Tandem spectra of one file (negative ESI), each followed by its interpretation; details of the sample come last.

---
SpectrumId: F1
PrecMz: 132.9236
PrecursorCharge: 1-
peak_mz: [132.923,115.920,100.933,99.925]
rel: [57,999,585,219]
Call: Reads as inorganic or metal-containing ion. Retention 9.6 min. Collision energy 35.

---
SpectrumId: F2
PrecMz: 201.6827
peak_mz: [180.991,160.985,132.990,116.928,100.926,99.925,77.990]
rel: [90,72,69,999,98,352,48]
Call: Reads as inorganic or metal-containing ion. The spectrum may be mixed. Retention 9.5 min. Collision energy 35.

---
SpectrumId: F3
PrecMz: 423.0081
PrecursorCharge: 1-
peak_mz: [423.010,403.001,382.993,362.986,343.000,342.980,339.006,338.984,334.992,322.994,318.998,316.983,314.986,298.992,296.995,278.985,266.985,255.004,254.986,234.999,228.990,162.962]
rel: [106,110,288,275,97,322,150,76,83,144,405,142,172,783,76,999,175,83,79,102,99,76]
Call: Losses from the precursor: HF to 403.001, C2H4O2 to 362.986. Retention 9.5 min. Collision energy 35.

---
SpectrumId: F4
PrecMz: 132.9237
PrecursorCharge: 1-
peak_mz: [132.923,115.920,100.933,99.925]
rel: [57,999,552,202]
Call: Reads as inorganic or metal-containing ion. Retention 9.6 min. Collision energy 35.

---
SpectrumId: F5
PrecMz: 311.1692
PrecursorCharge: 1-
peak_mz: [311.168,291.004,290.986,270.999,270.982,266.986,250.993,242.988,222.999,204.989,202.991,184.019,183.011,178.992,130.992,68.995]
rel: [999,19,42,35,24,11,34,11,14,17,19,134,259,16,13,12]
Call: Ion C17H27O3S-, likely [M-H]- of C17H28O3S; structure open. The call may need more than this one scan. Retention 9.6 min. Collision energy 35.

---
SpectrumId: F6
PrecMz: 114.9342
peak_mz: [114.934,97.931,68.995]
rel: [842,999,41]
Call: Reads as inorganic or metal-containing ion. Retention 9.6 min. Collision energy 35.

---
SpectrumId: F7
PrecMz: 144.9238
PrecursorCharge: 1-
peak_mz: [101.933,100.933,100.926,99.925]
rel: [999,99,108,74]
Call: Reads as inorganic or metal-containing ion. Retention 9.5 min. Collision energy 35.

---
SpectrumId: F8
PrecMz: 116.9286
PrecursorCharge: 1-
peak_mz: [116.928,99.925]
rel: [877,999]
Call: Reads as inorganic or metal-containing ion. A better scan would help confirm this. Retention 9.6 min. Collision energy 35.

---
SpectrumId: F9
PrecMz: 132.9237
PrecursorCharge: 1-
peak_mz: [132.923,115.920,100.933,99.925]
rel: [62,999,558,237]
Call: Reads as inorganic or metal-containing ion. Retention 9.5 min. Collision energy 35.

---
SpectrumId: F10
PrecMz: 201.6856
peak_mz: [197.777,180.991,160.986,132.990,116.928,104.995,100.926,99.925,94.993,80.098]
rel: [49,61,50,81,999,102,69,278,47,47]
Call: Reads as inorganic or metal-containing ion. The spectrum may be mixed. Retention 9.5 min. Collision energy 35.

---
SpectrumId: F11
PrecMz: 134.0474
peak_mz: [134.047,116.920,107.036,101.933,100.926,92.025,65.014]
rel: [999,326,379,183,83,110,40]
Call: Losses from the precursor: HCN to 107.036. Fragments: 107.036 C4H3N4-, 92.025 C4H2N3-, 65.014 C3HN2-. [M-H]- of C5H5N5: Adenine, Nc1nc[nH]c2ncnc1-2. Retention 9.6 min. Collision energy 35.

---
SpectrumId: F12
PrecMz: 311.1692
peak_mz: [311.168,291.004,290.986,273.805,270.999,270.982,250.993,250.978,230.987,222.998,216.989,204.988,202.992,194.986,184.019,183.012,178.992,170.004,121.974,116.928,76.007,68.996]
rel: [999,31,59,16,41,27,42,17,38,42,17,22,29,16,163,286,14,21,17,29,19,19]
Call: Ion C17H27O3S-, likely [M-H]- of C17H28O3S; structure open. The call may need more than this one scan. Retention 9.5 min. Collision energy 35.

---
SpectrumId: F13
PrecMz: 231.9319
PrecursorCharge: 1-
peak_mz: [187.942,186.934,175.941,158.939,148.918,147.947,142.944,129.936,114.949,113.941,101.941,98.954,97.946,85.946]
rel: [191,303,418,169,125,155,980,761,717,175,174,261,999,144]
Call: Reads as inorganic or metal-containing ion. Retention 9.6 min. Collision energy 35.

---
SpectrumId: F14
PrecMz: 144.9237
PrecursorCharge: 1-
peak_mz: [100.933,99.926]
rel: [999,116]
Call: Reads as inorganic or metal-containing ion. Retention 9.6 min. Collision energy 35.

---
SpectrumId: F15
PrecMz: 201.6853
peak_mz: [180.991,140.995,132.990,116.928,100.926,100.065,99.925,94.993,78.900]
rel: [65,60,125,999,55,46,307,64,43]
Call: Reads as inorganic or metal-containing ion. Retention 9.6 min. Collision energy 35.

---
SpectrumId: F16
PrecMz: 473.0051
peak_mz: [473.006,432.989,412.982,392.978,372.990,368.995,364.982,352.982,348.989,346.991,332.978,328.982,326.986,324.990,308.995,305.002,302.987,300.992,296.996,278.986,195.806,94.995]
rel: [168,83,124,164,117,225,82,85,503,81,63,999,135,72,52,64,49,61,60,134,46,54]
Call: Reads as metal adduct ion. Retention 9.5 min. Collision energy 35.

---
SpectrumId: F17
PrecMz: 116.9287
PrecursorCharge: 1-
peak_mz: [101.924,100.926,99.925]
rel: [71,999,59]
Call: Reads as inorganic or metal-containing ion. Retention 9.5 min. Collision energy 35.

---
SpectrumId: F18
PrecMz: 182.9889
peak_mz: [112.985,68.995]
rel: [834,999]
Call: The ion is C3HF6O2-. A better scan would help confirm this. Retention 9.6 min. Collision energy 35.

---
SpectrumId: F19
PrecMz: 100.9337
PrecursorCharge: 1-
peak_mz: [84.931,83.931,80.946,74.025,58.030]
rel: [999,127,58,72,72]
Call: Not annotated. Retention 9.6 min. Collision energy 35.

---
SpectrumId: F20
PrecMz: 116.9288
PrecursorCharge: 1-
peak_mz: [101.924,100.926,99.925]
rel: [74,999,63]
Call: Reads as inorganic or metal-containing ion. Retention 9.6 min. Collision energy 35.

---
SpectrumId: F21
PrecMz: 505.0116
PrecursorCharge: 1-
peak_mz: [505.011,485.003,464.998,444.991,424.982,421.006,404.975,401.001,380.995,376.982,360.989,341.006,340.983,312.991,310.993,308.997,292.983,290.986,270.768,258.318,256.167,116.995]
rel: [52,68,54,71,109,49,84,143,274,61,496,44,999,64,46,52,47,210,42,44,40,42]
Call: Reads as inorganic or metal-containing ion. Retention 9.6 min. Collision energy 35.

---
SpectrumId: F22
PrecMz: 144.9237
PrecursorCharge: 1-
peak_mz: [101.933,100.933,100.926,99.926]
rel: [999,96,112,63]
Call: Reads as inorganic or metal-containing ion. Retention 9.6 min. Collision energy 35.

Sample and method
Source: Homo sapiens
Acquired on: Thermo Orbitrap Fusion Lumos Tribrid
Preparation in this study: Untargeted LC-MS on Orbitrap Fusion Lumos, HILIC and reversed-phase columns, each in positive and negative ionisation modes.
Method: reversed-phase negative mode
Clinical group: leukemia
Material: pre-infusion CD19 CAR-T cells
Sample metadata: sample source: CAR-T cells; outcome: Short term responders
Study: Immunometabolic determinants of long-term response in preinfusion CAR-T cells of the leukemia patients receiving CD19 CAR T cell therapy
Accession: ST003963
